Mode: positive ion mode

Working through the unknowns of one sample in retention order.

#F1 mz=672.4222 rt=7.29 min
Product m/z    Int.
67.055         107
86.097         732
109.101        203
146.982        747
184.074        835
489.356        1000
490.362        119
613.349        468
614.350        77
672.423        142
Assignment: Tentatively the lipid PC 25:1;O (C33H64NO9P, [M+Na]+). Confidence 0.51.
Assigned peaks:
  672.423 precursor
  613.349 C30H55NaO9P+ (loss of C3H9N)
  489.356 C28H50NaO5+
  146.982 C2H5NaO4P+
  109.101 C8H13+
  86.097 C5H12N+
  67.055 C5H7+

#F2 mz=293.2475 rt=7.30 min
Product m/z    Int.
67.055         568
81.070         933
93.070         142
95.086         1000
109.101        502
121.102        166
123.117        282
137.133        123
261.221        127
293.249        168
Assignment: Tentatively the lipid FA 18:3 methyl ester (C19H32O2, [M+H]+). Confidence 0.84.
Assigned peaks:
  293.249 precursor
  261.221 C18H29O+ (loss of CH4O)
  137.133 C10H17+
  123.117 C9H15+
  121.102 C9H13+
  109.101 C8H13+
  95.086 C7H11+
  93.070 C7H9+
  81.070 C6H9+
  67.055 C5H7+

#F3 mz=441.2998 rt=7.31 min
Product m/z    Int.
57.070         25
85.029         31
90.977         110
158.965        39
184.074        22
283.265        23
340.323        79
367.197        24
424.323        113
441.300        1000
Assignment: Small ions: 85.029 C4H5O2+, 57.070 C4H9+.

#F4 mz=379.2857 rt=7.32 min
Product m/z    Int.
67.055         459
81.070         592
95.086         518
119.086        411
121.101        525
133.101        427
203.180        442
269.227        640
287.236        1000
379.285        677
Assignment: Likely formula C23H38O4 ([M+H]+, ion C23H39O4+). Likely class: Glycerolipids. Confidence 0.98.
Assigned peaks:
  379.285 precursor
  287.236 C20H31O+ (loss of C3H8O3)
  269.227 C20H29+
  203.180 C15H23+
  133.101 C10H13+
  121.101 C9H13+
  119.086 C9H11+
  95.086 C7H11+
  81.070 C6H9+
  67.055 C5H7+

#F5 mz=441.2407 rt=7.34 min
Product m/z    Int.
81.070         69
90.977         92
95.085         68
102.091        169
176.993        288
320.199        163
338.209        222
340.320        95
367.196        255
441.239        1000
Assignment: Small ions: 102.091 C5H12NO+, 95.085 C7H11+, 81.070 C6H9+.

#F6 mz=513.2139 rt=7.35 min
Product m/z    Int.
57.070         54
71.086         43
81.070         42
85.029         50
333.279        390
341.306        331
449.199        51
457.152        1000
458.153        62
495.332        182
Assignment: Best ion formula, uncertain: C23H40NaO7P2+. This ion alone may not settle the call. Confidence 0.72.
Assigned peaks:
  457.152 C19H32NaO7P2+ (loss of C4H8)
  449.199 C22H36NaO4P2+ (loss of CH2O2 + H2O)
  333.279 C22H37O2+
  85.029 C4H5O2+
  81.070 C6H9+
  71.086 C5H11+
  57.070 C4H9+

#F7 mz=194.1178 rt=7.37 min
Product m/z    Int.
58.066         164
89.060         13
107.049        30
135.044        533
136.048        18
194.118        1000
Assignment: Tentatively (4-carboxyphenyl)methyl-trimethylazanium, C[N+](C)(C)Cc1ccc(C(=O)O)cc1 (C11H16NO2, [M]+). Confidence 0.58.
Assigned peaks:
  194.118 precursor
  135.044 C8H7O2+ (loss of C3H9N)
  107.049 C7H7O+ (loss of C4H9NO)
  58.066 C3H8N+
Candidates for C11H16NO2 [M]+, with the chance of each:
  58% (4-carboxyphenyl)methyl-trimethylazanium, C[N+](C)(C)Cc1ccc(C(=O)O)cc1
  6% (3-carboxyphenyl)methyl-trimethylazanium, C[N+](C)(C)Cc1cccc(C(=O)O)c1
  36% none of these

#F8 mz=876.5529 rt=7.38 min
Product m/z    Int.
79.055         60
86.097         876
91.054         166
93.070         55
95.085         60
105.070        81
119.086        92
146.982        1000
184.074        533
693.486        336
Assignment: Probably PC 42:10, C50H80NO8P, as [M+Na]+. Confidence 0.82.
Assigned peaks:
  146.982 C2H5NaO4P+
  119.086 C9H11+
  105.070 C8H9+
  95.085 C7H11+
  93.070 C7H9+
  91.054 C7H7+
  86.097 C5H12N+
  79.055 C6H7+
